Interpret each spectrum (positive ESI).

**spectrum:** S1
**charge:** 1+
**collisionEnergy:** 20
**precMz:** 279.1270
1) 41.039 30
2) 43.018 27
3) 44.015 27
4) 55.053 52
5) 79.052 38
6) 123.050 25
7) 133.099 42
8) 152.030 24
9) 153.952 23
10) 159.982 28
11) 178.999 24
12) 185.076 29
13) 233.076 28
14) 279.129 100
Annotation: Low-mass fragments fit 55.053 C4H7+, 43.018 C2H3O+, 41.039 C3H5+. RT 7.8 min.

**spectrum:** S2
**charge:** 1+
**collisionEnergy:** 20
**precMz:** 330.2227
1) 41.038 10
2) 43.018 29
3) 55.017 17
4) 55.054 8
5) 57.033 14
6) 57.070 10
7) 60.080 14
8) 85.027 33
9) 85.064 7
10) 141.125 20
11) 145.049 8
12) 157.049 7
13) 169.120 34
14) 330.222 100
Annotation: A weak lead: CAR 10:1;O, C17H31NO5, [M+H]+. Confidence 0.65. RT 7.8 min.
Peaks:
m/z 169.120 C10H17O2+
m/z 157.049 C7H9O4+
m/z 145.049 C6H9O4+
m/z 141.125 C9H17O+
m/z 85.064 C5H9O+
m/z 85.027 C4H5O2+
m/z 60.080 C3H10N+
m/z 57.070 C4H9+
m/z 57.033 C3H5O+
m/z 55.054 C4H7+
m/z 55.017 C3H3O+
m/z 43.018 C2H3O+
m/z 41.038 C3H5+

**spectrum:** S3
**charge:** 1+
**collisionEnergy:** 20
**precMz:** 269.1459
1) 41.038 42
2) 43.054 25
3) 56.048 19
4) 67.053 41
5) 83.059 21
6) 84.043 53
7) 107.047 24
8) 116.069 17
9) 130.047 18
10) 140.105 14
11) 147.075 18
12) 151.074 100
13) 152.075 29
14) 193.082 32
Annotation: Tentative composition C13H21N2O4+. A better scan would help confirm this. Confidence 0.75. RT 7.8 min.
Peaks:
m/z 151.074 C9H11O2+
m/z 147.075 C5H11N2O3+
m/z 140.105 C8H14NO+
m/z 116.069 C5H10NO2+
m/z 107.047 C7H7O+
m/z 84.043 C4H6NO+
m/z 83.059 C4H7N2+
m/z 67.053 C5H7+
m/z 56.048 C3H6N+
m/z 43.054 C3H7+
m/z 41.038 C3H5+

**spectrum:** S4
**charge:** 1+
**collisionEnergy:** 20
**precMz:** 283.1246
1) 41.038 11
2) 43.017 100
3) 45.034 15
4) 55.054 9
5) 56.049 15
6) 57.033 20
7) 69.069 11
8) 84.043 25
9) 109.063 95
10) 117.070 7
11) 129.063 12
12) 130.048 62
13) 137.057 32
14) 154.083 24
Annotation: Tentative formulas, best first: C13H19N2O5+ 0.09. Neutral losses: C5H7NO3 to 154.083. Low-mass fragments fit 69.069 C5H9+, 57.033 C3H5O+, 56.049 C3H6N+, 55.054 C4H7+, 45.034 C2H5O+, 43.017 C2H3O+, 41.038 C3H5+. RT 7.8 min.

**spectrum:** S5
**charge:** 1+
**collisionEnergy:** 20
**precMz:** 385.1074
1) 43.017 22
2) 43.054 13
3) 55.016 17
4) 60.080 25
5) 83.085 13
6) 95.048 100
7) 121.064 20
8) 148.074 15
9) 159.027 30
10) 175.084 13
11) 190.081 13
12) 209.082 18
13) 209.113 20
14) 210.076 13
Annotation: Low-mass fragments fit 83.085 C6H11+, 60.080 C3H10N+, 55.016 C3H3O+, 43.054 C3H7+, 43.017 C2H3O+. RT 7.8 min.

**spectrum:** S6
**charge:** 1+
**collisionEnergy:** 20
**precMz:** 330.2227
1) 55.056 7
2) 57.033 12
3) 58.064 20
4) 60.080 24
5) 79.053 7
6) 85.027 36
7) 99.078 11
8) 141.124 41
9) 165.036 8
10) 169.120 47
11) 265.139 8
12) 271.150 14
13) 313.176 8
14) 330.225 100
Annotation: A weak lead: CAR 10:1;O, C17H31NO5, [M+H]+. A better scan would help confirm this. Confidence 0.63. RT 7.8 min.
Peaks:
m/z 330.225 C17H32NO5+ (precursor)
m/z 271.150 C14H23O5+
m/z 169.120 C10H17O2+
m/z 85.027 C4H5O2+
m/z 79.053 C6H7+
m/z 60.080 C3H10N+
m/z 58.064 C3H8N+
m/z 57.033 C3H5O+

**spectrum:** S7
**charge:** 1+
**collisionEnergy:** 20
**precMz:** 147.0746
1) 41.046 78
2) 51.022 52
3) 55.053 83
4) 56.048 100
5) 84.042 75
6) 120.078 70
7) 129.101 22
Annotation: [M+H]+ of C5H10N2O3; best candidate, uncertain: Glutamine, NC(=O)CCC(N)C(=O)O. Some main peaks are unassigned, so the spectrum may be mixed. RT 7.8 min.

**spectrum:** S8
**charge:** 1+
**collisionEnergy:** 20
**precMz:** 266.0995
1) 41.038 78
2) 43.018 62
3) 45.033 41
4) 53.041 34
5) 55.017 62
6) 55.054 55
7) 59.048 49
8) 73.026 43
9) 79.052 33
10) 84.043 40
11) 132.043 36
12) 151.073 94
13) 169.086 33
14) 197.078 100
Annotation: Tentative composition C13H16NO5+. A better scan would help confirm this. Confidence 0.83. RT 7.8 min.
Peaks:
m/z 197.078 C10H13O4+
m/z 169.086 C9H13O3+
m/z 151.073 C9H11O2+
m/z 132.043 C8H6NO+
m/z 84.043 C4H6NO+
m/z 79.052 C6H7+
m/z 73.026 C3H5O2+
m/z 59.048 C3H7O+
m/z 55.054 C4H7+
m/z 55.017 C3H3O+
m/z 45.033 C2H5O+
m/z 43.018 C2H3O+
m/z 41.038 C3H5+

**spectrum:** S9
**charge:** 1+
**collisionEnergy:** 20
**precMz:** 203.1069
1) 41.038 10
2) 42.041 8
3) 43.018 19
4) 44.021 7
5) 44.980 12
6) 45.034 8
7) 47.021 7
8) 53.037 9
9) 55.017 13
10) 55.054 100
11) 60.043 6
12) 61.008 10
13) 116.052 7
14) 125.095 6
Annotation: Tentative formulas, best first: C10H19O2S+ 0.51; C13H15O2+ 0.29. If C10H19O2S+: assigned ions: 125.095 C8H13O+, 55.054 C4H7+, 55.017 C3H3O+, 53.037 C4H5+, 45.034 C2H5O+, 44.980 CHS+, 43.018 C2H3O+, 41.038 C3H5+. RT 7.8 min.

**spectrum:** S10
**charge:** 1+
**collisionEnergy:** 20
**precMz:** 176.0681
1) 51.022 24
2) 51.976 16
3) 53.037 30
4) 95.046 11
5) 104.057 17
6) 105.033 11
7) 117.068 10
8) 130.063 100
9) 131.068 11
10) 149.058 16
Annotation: Likely formula C10H9NO2 ([M+H]+, ion C10H10NO2+). A better scan would help confirm this. Confidence 0.85. RT 7.8 min.
Peaks:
m/z 149.058 C9H9O2+
m/z 130.063 C9H8N+
m/z 117.068 C9H9+
m/z 105.033 C7H5O+
m/z 53.037 C4H5+
m/z 51.022 C4H3+
Possible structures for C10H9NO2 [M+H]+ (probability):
Indole-3-acetic acid, O=C(O)Cc1c[nH]c2ccccc12, p=21%
other, p=79%

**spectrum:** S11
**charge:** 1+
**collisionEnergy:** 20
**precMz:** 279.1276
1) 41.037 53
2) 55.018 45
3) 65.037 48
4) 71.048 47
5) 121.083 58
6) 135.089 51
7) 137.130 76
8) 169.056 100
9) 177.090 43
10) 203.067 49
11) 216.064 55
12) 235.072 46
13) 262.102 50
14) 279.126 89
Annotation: Neutral losses: NH3 to 262.102. Low-mass fragments fit 55.018 C3H3O+, 41.037 C3H5+. RT 7.8 min.

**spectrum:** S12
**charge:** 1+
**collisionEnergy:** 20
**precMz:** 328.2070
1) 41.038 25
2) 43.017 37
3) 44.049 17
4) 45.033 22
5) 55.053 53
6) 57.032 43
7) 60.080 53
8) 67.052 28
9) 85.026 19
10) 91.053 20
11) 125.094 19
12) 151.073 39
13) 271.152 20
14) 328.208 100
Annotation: Ion formula C17H30NO5+; adduct and structure open. A better scan would help confirm this. Confidence 0.97. RT 7.8 min.
Peaks:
m/z 328.208 C17H30NO5+ (precursor)
m/z 271.152 C14H23O5+
m/z 151.073 C9H11O2+
m/z 125.094 C8H13O+
m/z 91.053 C7H7+
m/z 67.052 C5H7+
m/z 60.080 C3H10N+
m/z 57.032 C3H5O+
m/z 55.053 C4H7+
m/z 45.033 C2H5O+
m/z 44.049 C2H6N+
m/z 43.017 C2H3O+
m/z 41.038 C3H5+

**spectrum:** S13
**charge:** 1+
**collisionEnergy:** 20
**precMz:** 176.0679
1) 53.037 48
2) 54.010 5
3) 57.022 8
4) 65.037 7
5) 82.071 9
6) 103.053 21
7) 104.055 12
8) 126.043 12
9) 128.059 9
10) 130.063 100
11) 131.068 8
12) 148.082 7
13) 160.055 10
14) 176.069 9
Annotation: Tentative composition C10H10NO2+. A better scan would help confirm this. Confidence 0.83. RT 7.8 min.
Peaks:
m/z 176.069 C10H10NO2+ (precursor)
m/z 130.063 C9H8N+
m/z 103.053 C8H7+
m/z 65.037 C5H5+
m/z 53.037 C4H5+
Possible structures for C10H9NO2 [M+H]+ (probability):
Indole-3-acetic acid, O=C(O)Cc1c[nH]c2ccccc12, p=15%
other, p=85%

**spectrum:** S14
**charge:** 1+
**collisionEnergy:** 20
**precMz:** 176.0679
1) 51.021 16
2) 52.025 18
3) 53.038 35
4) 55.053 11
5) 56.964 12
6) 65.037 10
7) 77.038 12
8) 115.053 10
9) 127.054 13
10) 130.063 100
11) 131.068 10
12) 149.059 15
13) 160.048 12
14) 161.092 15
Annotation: Tentative composition C10H10NO2+. A better scan would help confirm this. Confidence 0.83. RT 7.8 min.
Peaks:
m/z 149.059 C9H9O2+
m/z 130.063 C9H8N+
m/z 115.053 C9H7+
m/z 77.038 C6H5+
m/z 65.037 C5H5+
m/z 55.053 C4H7+
m/z 53.038 C4H5+
m/z 51.021 C4H3+
Possible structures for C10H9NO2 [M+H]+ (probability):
Indole-3-acetic acid, O=C(O)Cc1c[nH]c2ccccc12, p=15%
other, p=85%

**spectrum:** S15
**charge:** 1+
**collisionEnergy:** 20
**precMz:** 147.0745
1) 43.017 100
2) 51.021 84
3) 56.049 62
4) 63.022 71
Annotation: Tentative composition C5H11N2O3+. Confidence 0.52. RT 7.8 min.
Peaks:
m/z 56.049 C3H6N+
m/z 51.021 C4H3+
m/z 43.017 C2H3O+

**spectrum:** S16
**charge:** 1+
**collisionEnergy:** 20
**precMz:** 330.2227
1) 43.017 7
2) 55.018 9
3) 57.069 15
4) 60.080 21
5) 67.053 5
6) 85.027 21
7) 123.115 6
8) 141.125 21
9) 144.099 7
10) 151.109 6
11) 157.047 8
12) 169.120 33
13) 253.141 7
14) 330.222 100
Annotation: A weak lead: CAR 10:1;O, C17H31NO5, [M+H]+. Confidence 0.66. RT 7.8 min.
Peaks:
m/z 330.222 C17H32NO5+ (precursor)
m/z 253.141 C14H21O4+
m/z 169.120 C10H17O2+
m/z 141.125 C9H17O+
m/z 123.115 C9H15+
m/z 85.027 C4H5O2+
m/z 67.053 C5H7+
m/z 60.080 C3H10N+
m/z 57.069 C4H9+
m/z 55.018 C3H3O+
m/z 43.017 C2H3O+

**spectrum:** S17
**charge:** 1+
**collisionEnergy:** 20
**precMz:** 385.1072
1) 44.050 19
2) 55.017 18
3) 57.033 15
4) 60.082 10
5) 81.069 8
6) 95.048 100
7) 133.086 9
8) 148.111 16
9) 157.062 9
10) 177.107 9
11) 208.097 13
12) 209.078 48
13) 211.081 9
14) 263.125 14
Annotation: Neutral losses: C6H8O6 to 209.078. Low-mass fragments fit 60.082 C3H10N+, 57.033 C3H5O+, 55.017 C3H3O+, 44.050 C2H6N+. RT 7.8 min.

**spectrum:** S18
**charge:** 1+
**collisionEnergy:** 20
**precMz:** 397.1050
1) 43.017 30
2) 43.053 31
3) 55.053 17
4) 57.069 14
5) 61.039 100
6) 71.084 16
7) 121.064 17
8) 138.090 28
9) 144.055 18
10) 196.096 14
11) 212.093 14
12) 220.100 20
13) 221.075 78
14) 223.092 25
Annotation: Tentative formulas, best first: C17H21N2O7S+ 0.14. Neutral losses: C6H8O6 to 221.075. Low-mass fragments fit 71.084 C5H11+, 57.069 C4H9+, 55.053 C4H7+, 43.053 C3H7+, 43.017 C2H3O+. RT 7.8 min.

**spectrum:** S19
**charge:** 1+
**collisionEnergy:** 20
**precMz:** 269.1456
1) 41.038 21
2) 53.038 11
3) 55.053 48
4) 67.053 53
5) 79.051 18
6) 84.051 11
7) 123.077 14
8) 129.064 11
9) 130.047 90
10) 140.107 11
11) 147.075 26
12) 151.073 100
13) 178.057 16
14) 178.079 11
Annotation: Tentative composition C13H21N2O4+. A better scan would help confirm this. Confidence 0.78. RT 7.8 min.
Peaks:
m/z 151.073 C9H11O2+
m/z 147.075 C5H11N2O3+
m/z 140.107 C8H14NO+
m/z 129.064 C5H9N2O2+
m/z 123.077 C3H11N2O3+
m/z 67.053 C5H7+
m/z 55.053 C4H7+
m/z 53.038 C4H5+
m/z 41.038 C3H5+

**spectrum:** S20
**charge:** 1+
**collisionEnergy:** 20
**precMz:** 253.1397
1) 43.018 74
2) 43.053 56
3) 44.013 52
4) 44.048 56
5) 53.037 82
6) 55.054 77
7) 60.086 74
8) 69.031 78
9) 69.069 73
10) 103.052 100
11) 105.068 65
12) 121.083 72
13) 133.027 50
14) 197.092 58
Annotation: Tentative composition C14H21O4+. This spectrum alone may not be enough to confirm it. Some main peaks are unassigned, so the spectrum may be mixed. RT 7.8 min.

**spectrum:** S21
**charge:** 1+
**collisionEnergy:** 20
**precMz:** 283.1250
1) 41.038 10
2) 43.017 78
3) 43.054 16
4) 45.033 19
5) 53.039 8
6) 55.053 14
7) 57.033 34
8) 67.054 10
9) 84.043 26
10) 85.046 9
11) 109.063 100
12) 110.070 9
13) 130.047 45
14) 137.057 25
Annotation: Tentative composition C13H19N2O5+. Confidence 0.65. RT 7.8 min.
Peaks:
m/z 137.057 C8H9O2+
m/z 109.063 C7H9O+
m/z 84.043 C4H6NO+
m/z 67.054 C5H7+
m/z 57.033 C3H5O+
m/z 55.053 C4H7+
m/z 53.039 C4H5+
m/z 45.033 C2H5O+
m/z 43.054 C3H7+
m/z 43.017 C2H3O+
m/z 41.038 C3H5+

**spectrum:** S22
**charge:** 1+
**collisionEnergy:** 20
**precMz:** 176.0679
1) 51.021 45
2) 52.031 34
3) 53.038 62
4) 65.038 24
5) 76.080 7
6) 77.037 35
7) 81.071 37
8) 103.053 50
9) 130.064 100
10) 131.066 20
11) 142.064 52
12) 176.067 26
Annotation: Likely formula C10H9NO2 ([M+H]+, ion C10H10NO2+). Confidence 0.74. RT 7.8 min.
Peaks:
m/z 130.064 C9H8N+
m/z 103.053 C8H7+
m/z 77.037 C6H5+
m/z 65.038 C5H5+
m/z 53.038 C4H5+
m/z 51.021 C4H3+
Possible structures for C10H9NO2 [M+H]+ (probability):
Indole-3-acetic acid, O=C(O)Cc1c[nH]c2ccccc12, p=21%
other, p=79%

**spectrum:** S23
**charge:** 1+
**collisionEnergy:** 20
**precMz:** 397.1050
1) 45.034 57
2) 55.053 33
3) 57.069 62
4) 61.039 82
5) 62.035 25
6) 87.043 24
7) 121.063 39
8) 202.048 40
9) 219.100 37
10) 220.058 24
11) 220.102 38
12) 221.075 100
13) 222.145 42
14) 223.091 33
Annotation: Tentative formulas, best first: C17H21N2O7S+ 0.11. Neutral losses: C6H8O6 to 221.075. Low-mass fragments fit 87.043 C4H7O2+, 57.069 C4H9+, 55.053 C4H7+, 45.034 C2H5O+. RT 7.8 min.

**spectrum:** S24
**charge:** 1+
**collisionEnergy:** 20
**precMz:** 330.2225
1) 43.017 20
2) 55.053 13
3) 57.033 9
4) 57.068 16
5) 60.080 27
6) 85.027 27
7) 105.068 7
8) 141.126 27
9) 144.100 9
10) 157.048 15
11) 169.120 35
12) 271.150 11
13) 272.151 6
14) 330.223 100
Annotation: A weak lead: CAR 10:1;O, C17H31NO5, [M+H]+. Confidence 0.65. RT 7.8 min.
Peaks:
m/z 330.223 C17H32NO5+ (precursor)
m/z 271.150 C14H23O5+
m/z 169.120 C10H17O2+
m/z 157.048 C7H9O4+
m/z 144.100 C7H14NO2+
m/z 141.126 C9H17O+
m/z 105.068 C8H9+
m/z 85.027 C4H5O2+
m/z 60.080 C3H10N+
m/z 57.068 C4H9+
m/z 57.033 C3H5O+
m/z 55.053 C4H7+
m/z 43.017 C2H3O+

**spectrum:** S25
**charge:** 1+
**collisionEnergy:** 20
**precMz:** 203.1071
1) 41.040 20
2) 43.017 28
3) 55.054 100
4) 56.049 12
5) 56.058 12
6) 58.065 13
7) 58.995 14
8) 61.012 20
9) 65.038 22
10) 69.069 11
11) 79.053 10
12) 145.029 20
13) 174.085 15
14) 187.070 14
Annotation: Low-mass fragments fit 69.069 C5H9+, 58.065 C3H8N+, 56.049 C3H6N+, 55.054 C4H7+, 43.017 C2H3O+, 41.040 C3H5+. RT 7.8 min.

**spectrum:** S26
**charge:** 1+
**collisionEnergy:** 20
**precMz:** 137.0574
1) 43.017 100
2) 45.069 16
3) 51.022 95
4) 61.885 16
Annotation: Tentative composition C8H9O2+. A better scan would help confirm this. Confidence 0.87. RT 7.8 min.
Peaks:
m/z 51.022 C4H3+
m/z 43.017 C2H3O+

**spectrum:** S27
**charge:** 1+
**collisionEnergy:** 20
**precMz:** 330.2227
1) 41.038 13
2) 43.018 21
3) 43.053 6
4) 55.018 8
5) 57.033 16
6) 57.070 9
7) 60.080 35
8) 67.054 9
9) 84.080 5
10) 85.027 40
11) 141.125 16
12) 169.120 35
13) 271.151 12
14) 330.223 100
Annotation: A weak lead: CAR 10:1;O, C17H31NO5, [M+H]+. Confidence 0.66. RT 7.8 min.
Peaks:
m/z 330.223 C17H32NO5+ (precursor)
m/z 271.151 C14H23O5+
m/z 169.120 C10H17O2+
m/z 85.027 C4H5O2+
m/z 84.080 C5H10N+
m/z 67.054 C5H7+
m/z 60.080 C3H10N+
m/z 57.070 C4H9+
m/z 57.033 C3H5O+
m/z 55.018 C3H3O+
m/z 43.053 C3H7+
m/z 43.018 C2H3O+
m/z 41.038 C3H5+

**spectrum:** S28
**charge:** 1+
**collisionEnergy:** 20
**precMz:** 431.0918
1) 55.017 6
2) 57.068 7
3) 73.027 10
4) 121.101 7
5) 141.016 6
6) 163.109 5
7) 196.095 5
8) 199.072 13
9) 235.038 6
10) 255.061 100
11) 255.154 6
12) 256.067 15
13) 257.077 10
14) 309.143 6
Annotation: Neutral losses: C6H8O6 to 255.061. Low-mass fragments fit 121.101 C9H13+, 73.027 C3H5O2+, 57.068 C4H9+, 55.017 C3H3O+. RT 7.8 min.

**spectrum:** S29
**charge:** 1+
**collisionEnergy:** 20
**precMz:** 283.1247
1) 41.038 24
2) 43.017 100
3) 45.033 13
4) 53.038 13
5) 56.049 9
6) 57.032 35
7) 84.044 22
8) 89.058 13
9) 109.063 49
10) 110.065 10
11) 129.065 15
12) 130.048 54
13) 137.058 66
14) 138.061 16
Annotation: Tentative formulas, best first: C13H19N2O5+ 0.32. Low-mass fragments fit 89.058 C4H9O2+, 57.032 C3H5O+, 56.049 C3H6N+, 45.033 C2H5O+, 43.017 C2H3O+, 41.038 C3H5+. RT 7.8 min.

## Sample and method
Sample origin: Homo sapiens
Mass spectrometer: Bruker TIMS tof MS
This injection: extract: untreated raw urine; material: urine; sample source: Urine; factor: Metabolite peak Area; chromatography: Reversed phase; Bruker Intensity Solo 1.8 C18-2 (2.1 × 100 mm 1.8 μm 90 Å)
Study: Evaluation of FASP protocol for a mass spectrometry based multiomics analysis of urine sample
